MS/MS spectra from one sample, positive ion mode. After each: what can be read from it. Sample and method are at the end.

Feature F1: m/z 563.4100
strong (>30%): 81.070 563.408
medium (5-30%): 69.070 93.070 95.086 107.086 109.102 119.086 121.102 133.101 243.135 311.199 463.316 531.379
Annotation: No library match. No formula scored well. Small ions: 119.086 C9H11+, 109.102 C8H13+, 107.086 C8H11+, 95.086 C7H11+, 93.070 C7H9+, 81.070 C6H9+, 69.070 C5H9+. Eluted at 7.8 min.

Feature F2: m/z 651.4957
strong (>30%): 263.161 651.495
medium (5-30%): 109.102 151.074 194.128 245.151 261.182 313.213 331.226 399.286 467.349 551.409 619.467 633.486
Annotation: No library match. No formula scored well. Small ions: 109.102 C8H13+. Eluted at 7.8 min.

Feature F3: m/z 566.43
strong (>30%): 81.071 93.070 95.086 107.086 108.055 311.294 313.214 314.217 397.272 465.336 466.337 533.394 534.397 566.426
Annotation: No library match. No formula scored well. Small ions: 107.086 C8H11+, 95.086 C7H11+, 93.070 C7H9+, 81.071 C6H9+. Eluted at 7.8 min.

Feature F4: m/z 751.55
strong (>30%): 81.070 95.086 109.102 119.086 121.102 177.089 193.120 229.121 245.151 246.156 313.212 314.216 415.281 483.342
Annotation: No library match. No formula scored well. Small ions: 119.086 C9H11+, 109.102 C8H13+, 95.086 C7H11+, 81.070 C6H9+. Eluted at 7.8 min.

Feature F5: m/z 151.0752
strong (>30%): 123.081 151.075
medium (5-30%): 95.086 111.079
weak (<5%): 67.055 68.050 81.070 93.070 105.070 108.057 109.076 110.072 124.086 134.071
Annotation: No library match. No formula scored well. Small ions: 123.081 C8H11O+, 110.072 C5H8N3+, 105.070 C8H9+, 95.086 C7H11+, 93.070 C7H9+, 81.070 C6H9+, 67.055 C5H7+. Commonly read as 110.072 (histidine immonium), though other structures fit. Eluted at 7.8 min.

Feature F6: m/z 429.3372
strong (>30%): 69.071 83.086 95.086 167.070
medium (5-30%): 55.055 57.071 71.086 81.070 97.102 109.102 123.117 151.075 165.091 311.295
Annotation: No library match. No formula scored well. Small ions: 123.117 C9H15+, 109.102 C8H13+, 97.102 C7H13+, 95.086 C7H11+, 83.086 C6H11+, 81.070 C6H9+. Eluted at 7.9 min.

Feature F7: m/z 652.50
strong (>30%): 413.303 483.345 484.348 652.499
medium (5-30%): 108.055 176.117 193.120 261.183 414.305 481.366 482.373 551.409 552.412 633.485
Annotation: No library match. No formula scored well. Eluted at 7.9 min.

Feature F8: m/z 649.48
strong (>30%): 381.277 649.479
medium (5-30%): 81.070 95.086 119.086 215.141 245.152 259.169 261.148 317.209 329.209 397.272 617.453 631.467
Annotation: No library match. No formula scored well. Small ions: 119.086 C9H11+, 95.086 C7H11+, 81.070 C6H9+. Eluted at 7.9 min.

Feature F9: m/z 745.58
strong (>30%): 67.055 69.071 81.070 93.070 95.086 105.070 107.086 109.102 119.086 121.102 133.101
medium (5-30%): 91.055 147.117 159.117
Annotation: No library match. No formula scored well. Small ions: 159.117 C12H15+, 147.117 C11H15+, 119.086 C9H11+, 109.102 C8H13+, 107.086 C8H11+, 105.070 C8H9+, 95.086 C7H11+, 93.070 C7H9+, 91.055 C7H7+, 81.070 C6H9+. Commonly read as 91.055 (benzyl or tropylium), though other structures fit. Eluted at 7.9 min.

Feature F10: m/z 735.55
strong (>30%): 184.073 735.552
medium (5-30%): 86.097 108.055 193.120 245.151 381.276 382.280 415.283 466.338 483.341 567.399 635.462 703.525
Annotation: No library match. No formula scored well. Small ions: 86.097 C5H12N+. Eluted at 7.9 min.

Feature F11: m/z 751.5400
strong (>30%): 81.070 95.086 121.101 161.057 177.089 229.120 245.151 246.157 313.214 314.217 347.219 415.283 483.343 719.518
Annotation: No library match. No formula scored well. Small ions: 95.086 C7H11+, 81.070 C6H9+. Eluted at 7.9 min.

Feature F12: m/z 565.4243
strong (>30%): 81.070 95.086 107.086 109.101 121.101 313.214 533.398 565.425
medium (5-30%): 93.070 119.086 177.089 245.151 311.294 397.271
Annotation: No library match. No formula scored well. Small ions: 119.086 C9H11+, 109.101 C8H13+, 107.086 C8H11+, 95.086 C7H11+, 93.070 C7H9+, 81.070 C6H9+. Eluted at 8.0 min.

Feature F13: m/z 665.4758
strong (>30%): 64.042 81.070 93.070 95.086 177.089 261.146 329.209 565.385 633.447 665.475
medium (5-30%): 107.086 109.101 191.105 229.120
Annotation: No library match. No formula scored well. Small ions: 109.101 C8H13+, 107.086 C8H11+, 95.086 C7H11+, 93.070 C7H9+, 81.070 C6H9+. Eluted at 8.0 min.

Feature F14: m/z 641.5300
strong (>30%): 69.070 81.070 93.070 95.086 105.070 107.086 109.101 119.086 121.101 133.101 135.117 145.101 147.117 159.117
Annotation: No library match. No formula scored well. Small ions: 159.117 C12H15+, 147.117 C11H15+, 145.101 C11H13+, 119.086 C9H11+, 109.101 C8H13+, 107.086 C8H11+, 105.070 C8H9+, 95.086 C7H11+, 93.070 C7H9+, 81.070 C6H9+, 69.070 C5H9+. Eluted at 8.0 min.

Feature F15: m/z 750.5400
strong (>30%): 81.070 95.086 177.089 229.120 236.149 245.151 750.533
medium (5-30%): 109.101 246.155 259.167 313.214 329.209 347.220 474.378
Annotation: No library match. No formula scored well. Small ions: 109.101 C8H13+, 95.086 C7H11+, 81.070 C6H9+. Eluted at 8.0 min.

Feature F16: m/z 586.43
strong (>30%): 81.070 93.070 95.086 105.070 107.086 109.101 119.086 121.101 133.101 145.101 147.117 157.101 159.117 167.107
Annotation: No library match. No formula scored well. Small ions: 159.117 C12H15+, 157.101 C12H13+, 147.117 C11H15+, 145.101 C11H13+, 119.086 C9H11+, 109.101 C8H13+, 107.086 C8H11+, 105.070 C8H9+, 95.086 C7H11+, 93.070 C7H9+, 81.070 C6H9+. Eluted at 8.0 min.

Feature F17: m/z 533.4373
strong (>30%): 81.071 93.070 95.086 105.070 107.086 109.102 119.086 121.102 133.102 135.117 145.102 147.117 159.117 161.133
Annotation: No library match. No formula scored well. Small ions: 161.133 C12H17+, 159.117 C12H15+, 147.117 C11H15+, 145.102 C11H13+, 119.086 C9H11+, 109.102 C8H13+, 107.086 C8H11+, 105.070 C8H9+, 95.086 C7H11+, 93.070 C7H9+. Eluted at 8.1 min.

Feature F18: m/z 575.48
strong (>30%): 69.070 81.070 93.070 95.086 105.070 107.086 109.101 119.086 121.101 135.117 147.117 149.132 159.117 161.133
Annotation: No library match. No formula scored well. Small ions: 161.133 C12H17+, 159.117 C12H15+, 149.132 C11H17+, 147.117 C11H15+, 119.086 C9H11+, 109.101 C8H13+, 107.086 C8H11+, 105.070 C8H9+, 95.086 C7H11+, 93.070 C7H9+, 81.070 C6H9+, 69.070 C5H9+. Eluted at 8.2 min.

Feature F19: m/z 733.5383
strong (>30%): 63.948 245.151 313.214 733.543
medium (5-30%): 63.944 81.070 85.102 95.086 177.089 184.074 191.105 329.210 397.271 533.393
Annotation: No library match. No formula scored well. Small ions: 95.086 C7H11+, 85.102 C6H13+, 81.070 C6H9+. Eluted at 8.2 min.

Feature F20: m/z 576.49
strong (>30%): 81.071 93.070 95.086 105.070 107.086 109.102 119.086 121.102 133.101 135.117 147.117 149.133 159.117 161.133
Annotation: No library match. No formula scored well. Small ions: 161.133 C12H17+, 159.117 C12H15+, 149.133 C11H17+, 147.117 C11H15+, 119.086 C9H11+, 109.102 C8H13+, 107.086 C8H11+, 105.070 C8H9+, 95.086 C7H11+, 93.070 C7H9+, 81.071 C6H9+. Eluted at 8.2 min.

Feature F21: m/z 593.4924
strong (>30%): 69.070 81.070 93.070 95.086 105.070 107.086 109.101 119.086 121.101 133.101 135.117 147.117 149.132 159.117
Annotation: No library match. No formula scored well. Small ions: 159.117 C12H15+, 149.132 C11H17+, 147.117 C11H15+, 119.086 C9H11+, 109.101 C8H13+, 107.086 C8H11+, 105.070 C8H9+, 95.086 C7H11+, 93.070 C7H9+, 81.070 C6H9+, 69.070 C5H9+. Eluted at 8.2 min.

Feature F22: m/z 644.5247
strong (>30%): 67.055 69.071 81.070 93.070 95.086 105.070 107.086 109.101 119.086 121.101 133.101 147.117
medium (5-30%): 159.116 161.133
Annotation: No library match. No formula scored well. Small ions: 161.133 C12H17+, 147.117 C11H15+, 119.086 C9H11+, 109.101 C8H13+, 107.086 C8H11+, 105.070 C8H9+, 95.086 C7H11+, 93.070 C7H9+, 81.070 C6H9+. Eluted at 8.2 min.

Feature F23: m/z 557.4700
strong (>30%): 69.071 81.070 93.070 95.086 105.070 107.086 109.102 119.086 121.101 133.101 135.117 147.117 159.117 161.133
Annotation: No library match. No formula scored well. Small ions: 161.133 C12H17+, 159.117 C12H15+, 147.117 C11H15+, 119.086 C9H11+, 109.102 C8H13+, 107.086 C8H11+, 105.070 C8H9+, 95.086 C7H11+, 93.070 C7H9+, 81.070 C6H9+. Eluted at 8.2 min.

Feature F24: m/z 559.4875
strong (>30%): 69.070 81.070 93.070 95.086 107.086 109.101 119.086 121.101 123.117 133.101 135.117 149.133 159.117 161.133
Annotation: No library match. No formula scored well. Small ions: 161.133 C12H17+, 159.117 C12H15+, 149.133 C11H17+, 123.117 C9H15+, 119.086 C9H11+, 109.101 C8H13+, 107.086 C8H11+, 95.086 C7H11+, 93.070 C7H9+, 81.070 C6H9+, 69.070 C5H9+. Eluted at 8.2 min.

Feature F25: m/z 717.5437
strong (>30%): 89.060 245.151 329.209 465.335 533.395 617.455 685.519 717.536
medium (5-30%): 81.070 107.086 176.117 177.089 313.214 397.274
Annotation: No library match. No formula scored well. Small ions: 107.086 C8H11+, 89.060 C4H9O2+, 81.070 C6H9+. Commonly read as 89.060 (polyethylene glycol unit), though other structures fit. Eluted at 8.2 min.

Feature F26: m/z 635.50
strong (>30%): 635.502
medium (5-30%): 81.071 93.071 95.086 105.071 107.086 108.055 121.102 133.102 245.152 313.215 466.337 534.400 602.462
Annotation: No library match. No formula scored well. Small ions: 107.086 C8H11+, 95.086 C7H11+. Eluted at 8.2 min.

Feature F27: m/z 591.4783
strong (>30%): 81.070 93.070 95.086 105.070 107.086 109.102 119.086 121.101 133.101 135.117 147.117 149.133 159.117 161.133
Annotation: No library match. No formula scored well. Small ions: 161.133 C12H17+, 159.117 C12H15+, 149.133 C11H17+, 147.117 C11H15+, 119.086 C9H11+, 109.102 C8H13+, 107.086 C8H11+, 105.070 C8H9+, 95.086 C7H11+, 93.070 C7H9+, 81.070 C6H9+. Eluted at 8.2 min.

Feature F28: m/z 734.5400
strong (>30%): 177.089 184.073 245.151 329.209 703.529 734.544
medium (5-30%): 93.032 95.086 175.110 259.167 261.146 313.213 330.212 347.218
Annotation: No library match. No formula scored well. Small ions: 95.086 C7H11+. Eluted at 8.3 min.

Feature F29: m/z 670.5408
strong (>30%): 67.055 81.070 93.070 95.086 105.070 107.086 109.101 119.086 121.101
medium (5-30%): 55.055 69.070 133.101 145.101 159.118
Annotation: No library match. No formula scored well. Small ions: 145.101 C11H13+, 119.086 C9H11+, 109.101 C8H13+, 107.086 C8H11+, 105.070 C8H9+, 95.086 C7H11+, 93.070 C7H9+, 81.070 C6H9+, 69.070 C5H9+, 67.055 C5H7+. Eluted at 8.3 min.

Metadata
Sample origin: Euphorbiaceae
MS platform: Q-Exactive Plus
Preparation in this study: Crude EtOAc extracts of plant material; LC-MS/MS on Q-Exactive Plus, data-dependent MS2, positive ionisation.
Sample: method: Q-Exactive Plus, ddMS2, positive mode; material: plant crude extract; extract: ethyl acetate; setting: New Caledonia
Title: New Caledonian Euphorbiaceae part2
